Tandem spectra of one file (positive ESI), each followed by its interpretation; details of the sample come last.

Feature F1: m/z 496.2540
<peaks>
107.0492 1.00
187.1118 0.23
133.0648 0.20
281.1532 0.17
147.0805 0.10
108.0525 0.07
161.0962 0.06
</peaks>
[M+NH4]+ of C25H34O9; a weak lead is OCC1OC(OC(CCc2ccc(O)cc2)CC(O)CCc2ccc(O)cc2)C(O)C(O)C1O or something close to it. Confidence 0.52. Observed at 138 s.
Structure candidates for C25H34O9 [M+NH4]+, most likely first: OCC1OC(OC(CCc2ccc(O)cc2)CC(O)CCc2ccc(O)cc2)C(O)C(O)C1O (0.52); OCC1OC(OC(CCc2ccc(O)cc2)C(O)CCCc2ccc(O)cc2)C(O)C(O)C1O (0.06); none of these (0.42)
Peak formulas, by exact mass: 187.1118 C13H15O+; 161.0962 C11H13O+; 147.0805 C10H11O+; 133.0648 C9H9O+; 107.0492 C7H7O+

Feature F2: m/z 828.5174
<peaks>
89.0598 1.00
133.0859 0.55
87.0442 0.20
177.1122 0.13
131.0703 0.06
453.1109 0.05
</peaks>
Likely OCCOCCOCCOCCOCCOCCOCCOCCOCCOCCOCCOCCOCCOCCOCCOCCOCCOCCO (C36H74O19, [M+NH4]+). Class: Organooxygen compounds. Confidence 0.70. Observed at 139 s.
Structure candidates for C36H74O19 [M+NH4]+, most likely first: OCCOCCOCCOCCOCCOCCOCCOCCOCCOCCOCCOCCOCCOCCOCCOCCOCCOCCO (0.70); none of these (0.30)
Peak formulas, by exact mass: 177.1122 C8H17O4+ (piece *CCOCCOCCOCCO); 133.0859 C6H13O3+ (piece *CCOCCOCCO); 131.0703 C6H11O3+; 89.0598 C4H9O2+ (piece *CCOCCO); 87.0442 C4H7O2+

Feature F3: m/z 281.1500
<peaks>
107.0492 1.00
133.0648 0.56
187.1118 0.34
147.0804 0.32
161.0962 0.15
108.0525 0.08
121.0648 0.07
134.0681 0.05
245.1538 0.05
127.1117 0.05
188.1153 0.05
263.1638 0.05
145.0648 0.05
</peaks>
Ranked ion formulas (unconfirmed): C14H21N2O4+ (93% of fragment height). Observed at 139 s.

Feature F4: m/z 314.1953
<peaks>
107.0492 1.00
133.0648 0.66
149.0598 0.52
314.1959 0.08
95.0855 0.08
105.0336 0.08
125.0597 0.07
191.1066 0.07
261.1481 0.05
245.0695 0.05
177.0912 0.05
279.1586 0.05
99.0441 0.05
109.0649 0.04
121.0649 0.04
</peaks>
Ion C16H28NO5+, likely [M+NH4]+ of C16H24O5; structure open. Confidence 0.78. Observed at 140 s.
Peak formulas, by exact mass: 314.1959 precursor; 279.1586 C16H23O4+ loss of H2O + NH3; 261.1481 C16H21O3+ loss of 2 H2O + NH3; 149.0598 C9H9O2+; 133.0648 C9H9O+; 125.0597 C7H9O2+; 121.0649 C8H9O+; 109.0649 C7H9O+; 107.0492 C7H7O+; 105.0336 C7H5O+; 99.0441 C5H7O2+; 95.0855 C7H11+

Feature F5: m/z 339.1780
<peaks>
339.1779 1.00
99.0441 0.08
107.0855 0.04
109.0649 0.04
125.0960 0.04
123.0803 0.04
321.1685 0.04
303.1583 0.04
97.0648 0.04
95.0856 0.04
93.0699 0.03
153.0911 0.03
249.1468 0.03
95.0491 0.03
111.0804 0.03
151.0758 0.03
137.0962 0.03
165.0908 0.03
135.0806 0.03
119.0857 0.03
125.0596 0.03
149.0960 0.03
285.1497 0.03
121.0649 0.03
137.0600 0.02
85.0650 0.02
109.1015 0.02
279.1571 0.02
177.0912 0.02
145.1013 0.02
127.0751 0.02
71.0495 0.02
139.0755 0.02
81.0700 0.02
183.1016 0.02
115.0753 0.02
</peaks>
Best ion formula, uncertain: C18H27O6+. This scan alone may not settle the call. Confidence 0.85. Observed at 140 s.
Peak formulas, by exact mass: 339.1779 precursor; 321.1685 C18H25O5+ loss of H2O; 303.1583 C18H23O4+ loss of 2 H2O; 285.1497 C18H21O3+ loss of 3 H2O; 279.1571 C16H23O4+ loss of C2H4O2; 249.1468 C15H21O3+ loss of C3H6O3; 183.1016 C10H15O3+; 177.0912 C11H13O2+; 165.0908 C10H13O2+; 153.0911 C9H13O2+; 151.0758 C9H11O2+; 149.0960 C10H13O+; 145.1013 C11H13+; 139.0755 C8H11O2+; 137.0962 C9H13O+; 137.0600 C8H9O2+; 135.0806 C9H11O+; 127.0751 C7H11O2+; 125.0960 C8H13O+; 125.0596 C7H9O2+; 123.0803 C8H11O+; 121.0649 C8H9O+; 119.0857 C9H11+; 115.0753 C6H11O2+; 111.0804 C7H11O+; 109.1015 C8H13+; 109.0649 C7H9O+; 107.0855 C8H11+; 99.0441 C5H7O2+; 97.0648 C6H9O+; 95.0856 C7H11+; 95.0491 C6H7O+; 93.0699 C7H9+; 85.0650 C5H9O+; 81.0700 C6H9+; 71.0495 C4H7O+

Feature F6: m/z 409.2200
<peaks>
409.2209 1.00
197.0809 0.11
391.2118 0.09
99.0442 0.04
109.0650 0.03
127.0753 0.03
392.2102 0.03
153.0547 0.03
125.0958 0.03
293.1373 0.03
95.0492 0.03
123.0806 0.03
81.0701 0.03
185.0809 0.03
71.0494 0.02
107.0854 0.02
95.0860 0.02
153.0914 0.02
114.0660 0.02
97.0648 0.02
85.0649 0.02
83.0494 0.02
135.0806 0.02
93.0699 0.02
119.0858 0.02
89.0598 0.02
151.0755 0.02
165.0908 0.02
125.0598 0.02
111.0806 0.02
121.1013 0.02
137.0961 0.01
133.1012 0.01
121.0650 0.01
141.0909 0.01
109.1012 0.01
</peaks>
Losses from the precursor: H2O to 391.2118. Low-mass fragments fit 133.1012 C10H13+, 121.1013 C9H13+, 119.0858 C9H11+, 109.1012 C8H13+, 107.0854 C8H11+, 95.0860 C7H11+, 93.0699 C7H9+, 89.0598 C4H9O2+, 81.0701 C6H9+. Commonly read as 89.0598 (polyethylene glycol unit), though other structures fit. Observed at 141 s.

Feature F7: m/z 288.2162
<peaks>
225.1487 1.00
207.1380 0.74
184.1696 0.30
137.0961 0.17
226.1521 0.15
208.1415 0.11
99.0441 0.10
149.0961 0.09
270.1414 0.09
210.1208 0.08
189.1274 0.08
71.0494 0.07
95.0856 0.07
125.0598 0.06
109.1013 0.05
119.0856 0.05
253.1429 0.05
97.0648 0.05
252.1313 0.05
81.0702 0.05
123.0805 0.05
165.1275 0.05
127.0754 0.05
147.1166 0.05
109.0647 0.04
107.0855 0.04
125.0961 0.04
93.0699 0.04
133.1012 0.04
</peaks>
Best ion formula, uncertain: C15H30NO4+. Confidence 0.81. Observed at 141 s.
Peak formulas, by exact mass: 225.1487 C13H21O3+ loss of C2H9NO; 207.1380 C13H19O2+ loss of C2H11NO2; 189.1274 C13H17O+ loss of C2H13NO3; 184.1696 C11H22NO+; 149.0961 C10H13O+; 147.1166 C11H15+; 137.0961 C9H13O+; 133.1012 C10H13+; 127.0754 C7H11O2+; 125.0961 C8H13O+; 125.0598 C7H9O2+; 123.0805 C8H11O+; 119.0856 C9H11+; 109.1013 C8H13+; 109.0647 C7H9O+; 107.0855 C8H11+; 99.0441 C5H7O2+; 97.0648 C6H9O+; 95.0856 C7H11+; 93.0699 C7H9+; 81.0702 C6H9+; 71.0494 C4H7O+

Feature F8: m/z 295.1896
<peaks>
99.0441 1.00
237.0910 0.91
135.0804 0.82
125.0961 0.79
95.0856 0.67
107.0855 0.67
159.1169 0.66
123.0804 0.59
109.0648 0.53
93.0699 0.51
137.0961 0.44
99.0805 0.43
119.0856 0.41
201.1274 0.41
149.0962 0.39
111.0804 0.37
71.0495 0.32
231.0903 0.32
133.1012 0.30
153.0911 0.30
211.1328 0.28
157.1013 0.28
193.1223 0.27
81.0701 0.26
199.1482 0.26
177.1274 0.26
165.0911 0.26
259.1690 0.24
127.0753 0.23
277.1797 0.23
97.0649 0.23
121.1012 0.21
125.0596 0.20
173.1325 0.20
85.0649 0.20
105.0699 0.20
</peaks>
Ion C17H27O4+, likely [M+H]+ of C17H26O4; structure open. Confidence 0.82. Observed at 142 s.
Peak formulas, by exact mass: 277.1797 C17H25O3+ loss of H2O; 259.1690 C17H23O2+ loss of 2 H2O; 211.1328 C12H19O3+ loss of C5H8O; 201.1274 C14H17O+ loss of C3H10O3; 199.1482 C15H19+ loss of C2H8O4; 193.1223 C12H17O2+; 177.1274 C12H17O+; 173.1325 C13H17+; 165.0911 C10H13O2+; 159.1169 C12H15+; 157.1013 C12H13+; 153.0911 C9H13O2+; 149.0962 C10H13O+; 137.0961 C9H13O+; 135.0804 C9H11O+; 133.1012 C10H13+; 127.0753 C7H11O2+; 125.0961 C8H13O+; 125.0596 C7H9O2+; 123.0804 C8H11O+; 121.1012 C9H13+; 119.0856 C9H11+; 111.0804 C7H11O+; 109.0648 C7H9O+; 107.0855 C8H11+; 105.0699 C8H9+; 99.0805 C6H11O+; 99.0441 C5H7O2+; 97.0649 C6H9O+; 95.0856 C7H11+; 93.0699 C7H9+; 85.0649 C5H9O+; 81.0701 C6H9+; 71.0495 C4H7O+

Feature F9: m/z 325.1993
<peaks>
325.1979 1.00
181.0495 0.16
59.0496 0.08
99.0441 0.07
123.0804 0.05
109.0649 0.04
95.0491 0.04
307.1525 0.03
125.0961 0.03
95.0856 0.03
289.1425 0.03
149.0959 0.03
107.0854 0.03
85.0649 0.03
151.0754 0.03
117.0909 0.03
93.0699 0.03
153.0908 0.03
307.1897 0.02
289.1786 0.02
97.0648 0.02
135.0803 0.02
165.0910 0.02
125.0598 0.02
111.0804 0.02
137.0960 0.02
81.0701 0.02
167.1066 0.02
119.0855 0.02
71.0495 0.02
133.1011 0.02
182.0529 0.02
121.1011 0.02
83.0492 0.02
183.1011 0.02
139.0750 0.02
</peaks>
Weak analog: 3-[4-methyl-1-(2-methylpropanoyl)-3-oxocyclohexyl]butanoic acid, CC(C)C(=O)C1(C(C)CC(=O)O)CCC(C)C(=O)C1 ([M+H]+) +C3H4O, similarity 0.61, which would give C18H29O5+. Ranked ion formulas (unconfirmed): C18H29O5+ (91% of fragment height). Assuming C18H29O5+: fragments: 307.1897 C18H27O4+, 289.1786 C18H25O3+, 183.1011 C10H15O3+, 181.0495 C9H9O4+, 167.1066 C10H15O2+, 165.0910 C10H13O2+, 153.0908 C9H13O2+, 151.0754 C9H11O2+, 149.0959 C10H13O+, 139.0750 C8H11O2+, 137.0960 C9H13O+, 135.0803 C9H11O+, 133.1011 C10H13+, 125.0961 C8H13O+, 125.0598 C7H9O2+, 123.0804 C8H11O+, 121.1011 C9H13+, 119.0855 C9H11+, 117.0909 C6H13O2+, 111.0804 C7H11O+, 109.0649 C7H9O+, 107.0854 C8H11+, 99.0441 C5H7O2+, 97.0648 C6H9O+, 95.0856 C7H11+, 95.0491 C6H7O+, 93.0699 C7H9+, 85.0649 C5H9O+, 83.0492 C5H7O+, 81.0701 C6H9+, 71.0495 C4H7O+, 59.0496 C3H7O+. Losses from the precursor: H2O to 307.1897, 2 H2O to 289.1786. Observed at 142 s.

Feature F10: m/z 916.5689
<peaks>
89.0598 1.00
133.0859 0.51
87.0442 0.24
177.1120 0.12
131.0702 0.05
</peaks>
Likely OCCOCCOCCOCCOCCOCCOCCOCCOCCOCCOCCOCCOCCOCCOCCOCCOCCOCCOCCOCCO (C40H82O21, [M+NH4]+). Class: Organooxygen compounds. Confidence 0.77. Observed at 143 s.
Structure candidates for C40H82O21 [M+NH4]+, most likely first: OCCOCCOCCOCCOCCOCCOCCOCCOCCOCCOCCOCCOCCOCCOCCOCCOCCOCCOCCOCCO (0.77); none of these (0.23)
Peak formulas, by exact mass: 177.1120 C8H17O4+ (piece *CCOCCOCCOCCO); 133.0859 C6H13O3+ (piece *CCOCCOCCO); 131.0702 C6H11O3+; 89.0598 C4H9O2+ (piece *CCOCCO); 87.0442 C4H7O2+

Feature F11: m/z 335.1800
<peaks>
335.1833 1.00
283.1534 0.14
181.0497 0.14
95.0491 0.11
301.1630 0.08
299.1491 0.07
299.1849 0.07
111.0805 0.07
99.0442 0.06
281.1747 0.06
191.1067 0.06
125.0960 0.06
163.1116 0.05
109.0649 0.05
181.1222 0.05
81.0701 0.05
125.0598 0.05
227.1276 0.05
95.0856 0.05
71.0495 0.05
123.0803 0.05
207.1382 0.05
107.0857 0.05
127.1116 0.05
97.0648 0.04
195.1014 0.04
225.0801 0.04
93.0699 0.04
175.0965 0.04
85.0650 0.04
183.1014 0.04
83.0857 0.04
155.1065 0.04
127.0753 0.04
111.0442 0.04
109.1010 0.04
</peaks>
Best ion formula, uncertain: C17H28NaO5+. This scan alone may not settle the call. Confidence 0.57. Observed at 143 s.
Peak formulas, by exact mass: 335.1833 precursor; 281.1747 C16H25O4+ loss of CH3NaO; 227.1276 C12H19O4+; 207.1382 C13H19O2+; 195.1014 C11H15O3+; 191.1067 C12H15O2+; 183.1014 C10H15O3+; 181.1222 C11H17O2+; 181.0497 C9H9O4+; 175.0965 C8H15O4+; 163.1116 C11H15O+; 155.1065 C9H15O2+; 127.1116 C8H15O+; 127.0753 C7H11O2+; 125.0960 C8H13O+; 125.0598 C7H9O2+; 123.0803 C8H11O+; 111.0805 C7H11O+; 111.0442 C6H7O2+; 109.1010 C8H13+; 109.0649 C7H9O+; 107.0857 C8H11+; 99.0442 C5H7O2+; 97.0648 C6H9O+; 95.0856 C7H11+; 95.0491 C6H7O+; 93.0699 C7H9+; 85.0650 C5H9O+; 83.0857 C6H11+; 81.0701 C6H9+; 71.0495 C4H7O+

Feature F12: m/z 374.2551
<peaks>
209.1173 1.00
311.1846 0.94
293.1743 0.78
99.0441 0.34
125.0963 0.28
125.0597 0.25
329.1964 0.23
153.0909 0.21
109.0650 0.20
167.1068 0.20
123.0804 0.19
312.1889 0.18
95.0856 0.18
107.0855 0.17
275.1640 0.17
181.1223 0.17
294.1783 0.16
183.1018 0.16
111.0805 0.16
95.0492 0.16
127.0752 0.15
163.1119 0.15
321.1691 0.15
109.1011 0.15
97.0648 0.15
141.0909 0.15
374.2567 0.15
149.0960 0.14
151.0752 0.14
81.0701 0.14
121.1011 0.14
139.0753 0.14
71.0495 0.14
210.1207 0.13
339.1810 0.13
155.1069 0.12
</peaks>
Ion C19H36NO6+, likely [M+NH4]+ of C19H32O6; structure open. Confidence 0.86. Observed at 143 s.
Peak formulas, by exact mass: 374.2567 precursor; 329.1964 C17H29O6+ loss of C2H7N; 311.1846 C17H27O5+ loss of C2H9NO; 293.1743 C17H25O4+ loss of C2H11NO2; 275.1640 C17H23O3+ loss of C2H13NO3; 183.1018 C10H15O3+; 181.1223 C11H17O2+; 167.1068 C10H15O2+; 163.1119 C11H15O+; 155.1069 C9H15O2+; 153.0909 C9H13O2+; 151.0752 C9H11O2+; 149.0960 C10H13O+; 141.0909 C8H13O2+; 139.0753 C8H11O2+; 127.0752 C7H11O2+; 125.0963 C8H13O+; 125.0597 C7H9O2+; 123.0804 C8H11O+; 121.1011 C9H13+; 111.0805 C7H11O+; 109.1011 C8H13+; 109.0650 C7H9O+; 107.0855 C8H11+; 99.0441 C5H7O2+; 97.0648 C6H9O+; 95.0856 C7H11+; 95.0492 C6H7O+; 81.0701 C6H9+; 71.0495 C4H7O+

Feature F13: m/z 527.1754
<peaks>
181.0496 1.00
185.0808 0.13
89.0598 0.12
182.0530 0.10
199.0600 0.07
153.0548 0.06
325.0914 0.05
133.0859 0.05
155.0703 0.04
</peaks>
[M+H]+ of C24H30O13; a weak lead is COc1cc(C(=O)OCC2OC(Oc3cc(OC)c(OC)c(OC)c3)C(O)C(O)C2O)cc(OC)c1O or something close to it. Class: Tannins. Confidence 0.53. Observed at 144 s.
Structure candidates for C24H30O13 [M+H]+, most likely first: COc1cc(C(=O)OCC2OC(Oc3cc(OC)c(OC)c(OC)c3)C(O)C(O)C2O)cc(OC)c1O (0.12); COc1cc(OC)c(OC2OC(COC(=O)c3cc(OC)c(O)c(OC)c3)C(O)C(O)C2O)c(OC)c1 (in silico) (0.04); none of these (0.84)
Peak formulas, by exact mass: 325.0914 C15H17O8+; 199.0600 C9H11O5+; 185.0808 C9H13O4+; 181.0496 C9H9O4+; 155.0703 C8H11O3+; 153.0548 C8H9O3+; 133.0859 C6H13O3+; 89.0598 C4H9O2+

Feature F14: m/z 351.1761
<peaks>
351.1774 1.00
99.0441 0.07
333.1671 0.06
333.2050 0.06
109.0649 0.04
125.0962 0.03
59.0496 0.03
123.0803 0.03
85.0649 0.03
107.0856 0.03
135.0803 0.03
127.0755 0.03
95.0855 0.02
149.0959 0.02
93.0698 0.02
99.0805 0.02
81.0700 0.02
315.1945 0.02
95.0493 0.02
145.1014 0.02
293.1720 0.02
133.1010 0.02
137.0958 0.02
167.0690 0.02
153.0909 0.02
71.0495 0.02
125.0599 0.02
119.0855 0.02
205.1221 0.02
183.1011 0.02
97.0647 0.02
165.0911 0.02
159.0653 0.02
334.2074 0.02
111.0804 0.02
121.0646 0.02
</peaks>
Ion C17H28NaO6+, likely [M+Na]+ of C17H28O6; structure open. Confidence 0.80. Observed at 145 s.
Peak formulas, by exact mass: 351.1774 precursor; 333.1671 C17H26NaO5+ loss of H2O; 293.1720 C15H26NaO4+ loss of C2H2O2; 205.1221 C13H17O2+; 183.1011 C10H15O3+; 167.0690 C7H12NaO3+; 165.0911 C10H13O2+; 159.0653 C7H11O4+; 153.0909 C9H13O2+; 149.0959 C10H13O+; 145.1014 C11H13+; 137.0958 C9H13O+; 135.0803 C9H11O+; 133.1010 C10H13+; 127.0755 C7H11O2+; 125.0962 C8H13O+; 125.0599 C7H9O2+; 123.0803 C8H11O+; 121.0646 C8H9O+; 119.0855 C9H11+; 111.0804 C7H11O+; 109.0649 C7H9O+; 107.0856 C8H11+; 99.0805 C6H11O+; 99.0441 C5H7O2+; 97.0647 C6H9O+; 95.0855 C7H11+; 95.0493 C6H7O+; 93.0698 C7H9+; 85.0649 C5H9O+; 81.0700 C6H9+; 71.0495 C4H7O+; 59.0496 C3H7O+

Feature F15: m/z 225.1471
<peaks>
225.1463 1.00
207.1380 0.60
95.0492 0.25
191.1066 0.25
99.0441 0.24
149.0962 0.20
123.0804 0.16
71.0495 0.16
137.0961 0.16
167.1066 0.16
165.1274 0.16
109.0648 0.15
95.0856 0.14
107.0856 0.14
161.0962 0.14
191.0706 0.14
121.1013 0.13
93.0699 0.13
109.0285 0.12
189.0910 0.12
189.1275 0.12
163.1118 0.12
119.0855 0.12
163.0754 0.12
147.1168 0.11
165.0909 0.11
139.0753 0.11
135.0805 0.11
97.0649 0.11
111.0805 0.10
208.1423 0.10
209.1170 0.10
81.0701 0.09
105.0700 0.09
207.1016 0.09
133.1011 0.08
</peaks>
Low-mass fragments fit 147.1168 C11H15+, 133.1011 C10H13+, 121.1013 C9H13+, 119.0855 C9H11+, 107.0856 C8H11+, 105.0700 C8H9+, 95.0856 C7H11+, 93.0699 C7H9+, 81.0701 C6H9+. Observed at 145 s.

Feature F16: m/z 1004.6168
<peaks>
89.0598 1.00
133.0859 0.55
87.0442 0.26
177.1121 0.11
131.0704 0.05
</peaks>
Likely OCCOCCOCCOCCOCCOCCOCCOCCOCCOCCOCCOCCOCCOCCOCCOCCOCCOCCOCCOCCOCCOCCO (C44H90O23, [M+NH4]+). Class: Organooxygen compounds. Confidence 0.75. Observed at 146 s.
Structure candidates for C44H90O23 [M+NH4]+, most likely first: OCCOCCOCCOCCOCCOCCOCCOCCOCCOCCOCCOCCOCCOCCOCCOCCOCCOCCOCCOCCOCCOCCO (0.75); none of these (0.25)
Peak formulas, by exact mass: 177.1121 C8H17O4+ (piece *CCOCCOCCOCCO); 133.0859 C6H13O3+ (piece *CCOCCOCCO); 131.0704 C6H11O3+; 89.0598 C4H9O2+ (piece *CCOCCO); 87.0442 C4H7O2+

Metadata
Source: Homo sapiens
Mass spectrometer: Q Exactive
Material: feces
Method: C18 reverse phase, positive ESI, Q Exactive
Time: day 4
Extract: ethanol-water (9:1)
Tags: SEED, untargeted metabolomics, fecal
